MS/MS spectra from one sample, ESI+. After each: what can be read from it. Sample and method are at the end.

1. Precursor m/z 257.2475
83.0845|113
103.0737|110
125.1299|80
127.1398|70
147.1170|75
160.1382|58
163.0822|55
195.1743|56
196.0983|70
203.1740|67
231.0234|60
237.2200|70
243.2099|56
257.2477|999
Tentative composition C16H33O2+. RT = 38 s

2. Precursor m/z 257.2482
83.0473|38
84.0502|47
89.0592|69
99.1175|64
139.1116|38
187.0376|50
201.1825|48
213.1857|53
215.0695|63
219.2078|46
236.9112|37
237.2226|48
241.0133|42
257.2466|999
Tentative composition C16H33O2+. RT = 59 s

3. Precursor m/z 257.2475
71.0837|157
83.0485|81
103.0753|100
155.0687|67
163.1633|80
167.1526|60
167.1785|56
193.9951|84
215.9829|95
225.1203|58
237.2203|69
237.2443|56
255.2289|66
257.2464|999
Tentative composition C16H33O2+. RT = 103 s

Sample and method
Mass spectrometer: impact
Run details: run type: blank; method: RP UPLC C18, Bruker impact II qTOF
Title: qTOF data for P. camemberti grown with E. coli or P. psychrophila
Tags: cheese, fungi
MassIVE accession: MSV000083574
